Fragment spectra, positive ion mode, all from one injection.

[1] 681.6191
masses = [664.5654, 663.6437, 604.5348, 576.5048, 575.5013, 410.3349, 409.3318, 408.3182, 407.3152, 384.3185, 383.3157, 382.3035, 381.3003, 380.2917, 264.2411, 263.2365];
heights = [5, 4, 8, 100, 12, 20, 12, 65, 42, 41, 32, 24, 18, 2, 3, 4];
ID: Tentative composition C44H82NaO3+. This ion alone may not settle the call. Some main peaks are unassigned, so the spectrum may be mixed. RT = 513 s

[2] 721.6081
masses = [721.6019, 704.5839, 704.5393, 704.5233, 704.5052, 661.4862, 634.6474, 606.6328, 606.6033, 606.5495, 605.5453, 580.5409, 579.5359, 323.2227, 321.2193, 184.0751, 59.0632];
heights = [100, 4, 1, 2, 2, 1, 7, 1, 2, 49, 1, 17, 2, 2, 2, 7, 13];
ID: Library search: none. Tentative formulas, best first: C43H81N2O6+ 0.33. RT = 515 s

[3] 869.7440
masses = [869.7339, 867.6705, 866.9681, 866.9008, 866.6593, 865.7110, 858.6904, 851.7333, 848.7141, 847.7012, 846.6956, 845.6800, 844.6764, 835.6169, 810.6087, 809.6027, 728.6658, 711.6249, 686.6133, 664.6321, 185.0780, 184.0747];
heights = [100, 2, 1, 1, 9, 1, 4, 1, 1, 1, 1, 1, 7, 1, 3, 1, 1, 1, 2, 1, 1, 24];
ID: Tentative composition C51H102N2O6P+. A better scan would help confirm this. RT = 542 s

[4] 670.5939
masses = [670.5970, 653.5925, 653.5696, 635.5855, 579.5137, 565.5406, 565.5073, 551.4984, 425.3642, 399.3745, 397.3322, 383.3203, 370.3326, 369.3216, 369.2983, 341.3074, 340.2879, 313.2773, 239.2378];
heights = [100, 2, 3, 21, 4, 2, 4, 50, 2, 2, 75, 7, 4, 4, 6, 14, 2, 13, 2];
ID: Tentative composition C40H80NO6+. Class: Glycerolipids. A better scan would help confirm this. Confidence 0.89. RT = 543 s.
Peak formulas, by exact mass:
  313.2773 = C22H35N+•
  341.3074 = C21H41O3+
  369.2983 = C22H41O4+
  370.3326 = C22H44NO3+
  397.3322 = C24H45O4+
  653.5696 = C40H77O6+
  670.5970 = C40H80NO6+ precursor

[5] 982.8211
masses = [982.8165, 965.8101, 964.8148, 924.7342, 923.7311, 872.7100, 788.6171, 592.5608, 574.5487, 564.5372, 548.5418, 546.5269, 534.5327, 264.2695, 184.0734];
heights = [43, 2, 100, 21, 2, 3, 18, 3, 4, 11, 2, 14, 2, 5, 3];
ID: C58H112NO10+; most likely C58H111NO10 as [M+H]+. No structure assigned. Class: Sphingolipids. Confidence 0.87. RT = 555 s.
Peak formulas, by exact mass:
  264.2695 = C18H34N+
  546.5269 = C36H68NO2+
  564.5372 = C36H70NO3+
  964.8148 = C58H110NO9+
Structure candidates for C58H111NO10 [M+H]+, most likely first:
  21% CCCCCCCCCCCCCC=CC(O)C(COC1OC(CO)C(O)C(O)C1OC(=O)CCCCCCCCCCCCCCC)NC(=O)C(O)CCCCCCCCCCCCCCCC
  79% other

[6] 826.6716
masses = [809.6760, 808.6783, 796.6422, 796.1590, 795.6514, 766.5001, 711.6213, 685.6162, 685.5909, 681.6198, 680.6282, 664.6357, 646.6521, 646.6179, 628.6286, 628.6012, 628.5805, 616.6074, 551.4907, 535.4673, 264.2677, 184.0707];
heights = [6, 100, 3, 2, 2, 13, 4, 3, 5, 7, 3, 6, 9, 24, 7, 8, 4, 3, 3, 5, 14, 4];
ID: The ion is C48H92NO9+. RT = 559 s

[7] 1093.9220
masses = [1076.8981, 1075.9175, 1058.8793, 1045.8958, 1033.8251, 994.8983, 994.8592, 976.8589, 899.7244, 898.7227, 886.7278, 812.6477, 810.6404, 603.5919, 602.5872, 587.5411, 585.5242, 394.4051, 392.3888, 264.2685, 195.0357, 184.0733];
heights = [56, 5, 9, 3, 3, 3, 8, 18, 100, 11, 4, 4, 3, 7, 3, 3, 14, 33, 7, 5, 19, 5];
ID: C65H126N2O8P+; most likely C65H122NO8P as [M+NH4]+. No structure assigned. Class: Glycerophospholipids. Confidence 0.76. RT = 573 s.
Peak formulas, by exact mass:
  184.0733 = C5H15NO4P+
  264.2685 = C18H34N+
  392.3888 = C26H50NO+
  394.4051 = C26H52NO+
  898.7227 = C52H101NO8P+
  899.7244 = C51H100N2O8P+
  994.8592 = C60H117NO7P+
  1075.9175 = C65H124N2O7P+
  1076.8981 = C65H123NO8P+

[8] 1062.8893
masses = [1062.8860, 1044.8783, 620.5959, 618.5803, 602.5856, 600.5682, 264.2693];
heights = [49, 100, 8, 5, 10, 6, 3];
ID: C64H120NO10+; most likely C64H119NO10 as [M+H]+. No structure assigned. A better scan would help confirm this. Confidence 0.84. RT = 578 s.
Peak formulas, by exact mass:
  602.5856 = C40H76NO2+
  618.5803 = C40H76NO3+
  620.5959 = C40H78NO3+
  1044.8783 = C64H118NO9+
  1062.8860 = C64H120NO10+ precursor
Structure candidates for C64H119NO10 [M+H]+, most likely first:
  40% CCCCCCC=CCCCCCCCCCC(=O)OC1C(OCC(NC(=O)C(O)CCCCCCCCCCC=CCCCCCCCC)C(O)C=CCCCCCCCCCCCCC)OC(CO)C(O)C1O
  11% CCCCCCC=CCCCCCCCCCC(=O)OC1C(OCC(NC(=O)C(O)CCCCCCCCCCCCC=CCCCCCCCC)C(O)C=CCCCCCCCCCCC)OC(CO)C(O)C1O
  49% other

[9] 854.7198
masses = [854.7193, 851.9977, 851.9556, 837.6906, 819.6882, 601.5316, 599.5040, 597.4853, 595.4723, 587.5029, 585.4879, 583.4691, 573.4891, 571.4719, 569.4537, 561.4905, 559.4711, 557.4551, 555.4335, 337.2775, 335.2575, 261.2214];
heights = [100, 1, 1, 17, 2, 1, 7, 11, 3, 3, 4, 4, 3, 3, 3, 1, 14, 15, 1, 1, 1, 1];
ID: The ion is C54H96NO6+. Confidence 0.98. RT = 584 s.
Peak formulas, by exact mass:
  261.2214 = C18H29O+
  557.4551 = C36H61O4+
  559.4711 = C36H63O4+
  561.4905 = C36H65O4+
  569.4537 = C37H61O4+
  571.4719 = C37H63O4+
  573.4891 = C37H65O4+
  585.4879 = C38H65O4+
  587.5029 = C38H67O4+
  595.4723 = C39H63O4+
  597.4853 = C39H65O4+
  599.5040 = C39H67O4+
  819.6882 = C54H91O5+
  854.7193 = C54H96NO6+ precursor

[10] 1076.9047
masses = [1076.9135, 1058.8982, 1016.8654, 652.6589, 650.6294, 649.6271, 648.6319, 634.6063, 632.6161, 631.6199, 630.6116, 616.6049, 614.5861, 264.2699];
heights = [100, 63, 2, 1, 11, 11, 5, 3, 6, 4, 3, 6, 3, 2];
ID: Tentative composition C65H122NO10+. Confidence 0.59. RT = 588 s.
Peak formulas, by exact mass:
  614.5861 = C41H76NO2+
  616.6049 = C41H78NO2+
  648.6319 = C42H82NO3+
  649.6271 = C46H81O+
  650.6294 = C45H80NO+
  1058.8982 = C65H120NO9+
  1076.9135 = C65H122NO10+ precursor

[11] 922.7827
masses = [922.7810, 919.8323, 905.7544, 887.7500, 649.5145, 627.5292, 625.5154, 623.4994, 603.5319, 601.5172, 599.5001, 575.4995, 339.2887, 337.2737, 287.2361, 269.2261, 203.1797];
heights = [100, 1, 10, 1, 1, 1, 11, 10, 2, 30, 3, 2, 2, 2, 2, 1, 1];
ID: The ion is C59H104NO6+. RT = 613 s

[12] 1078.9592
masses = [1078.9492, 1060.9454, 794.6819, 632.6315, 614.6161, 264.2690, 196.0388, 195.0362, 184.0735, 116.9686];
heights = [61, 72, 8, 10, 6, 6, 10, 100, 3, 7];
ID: C66H128NO9+; most likely C66H127NO9 as [M+H]+. No structure assigned. RT = 624 s

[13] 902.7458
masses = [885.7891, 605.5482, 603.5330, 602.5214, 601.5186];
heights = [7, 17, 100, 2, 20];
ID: C55H100NO8+; most likely C55H96O8 as [M+NH4]+. No structure assigned. Confidence 0.88. RT = 652 s.
Peak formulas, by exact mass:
  601.5186 = C39H69O4+
  603.5330 = C39H71O4+
  605.5482 = C39H73O4+

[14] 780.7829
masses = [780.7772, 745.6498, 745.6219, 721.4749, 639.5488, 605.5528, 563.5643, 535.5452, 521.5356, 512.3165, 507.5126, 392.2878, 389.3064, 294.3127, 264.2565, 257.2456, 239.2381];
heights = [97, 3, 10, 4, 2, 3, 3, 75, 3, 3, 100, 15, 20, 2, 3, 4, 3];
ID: Tentative composition C50H102NO4+. Confidence 0.70. RT = 671 s.
Peak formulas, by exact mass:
  507.5126 = C34H67O2+
  535.5452 = C36H71O2+
  780.7772 = C50H102NO4+ precursor

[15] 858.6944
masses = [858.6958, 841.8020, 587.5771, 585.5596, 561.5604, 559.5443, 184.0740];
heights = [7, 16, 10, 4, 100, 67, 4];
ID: Tentative composition C51H97KNO6+. This ion alone may not settle the call. Confidence 0.86. RT = 671 s.
Peak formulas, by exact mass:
  184.0740 = C7H15KNO2+
  559.5443 = C38H71O2+
  561.5604 = C38H73O2+
  585.5596 = C40H73O2+
  587.5771 = C40H75O2+
  858.6958 = C51H97KNO6+ precursor

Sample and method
Organism or sample type: Mus musculus
Time: 36 weeks of age
Material: sciatic nerve
Method: QTOF positive mode
Genotype: db/+ heterozygote
Treatment: high-fat diet (54% kcal lard)
Strain: BKS (C57BLKS/J)
Title: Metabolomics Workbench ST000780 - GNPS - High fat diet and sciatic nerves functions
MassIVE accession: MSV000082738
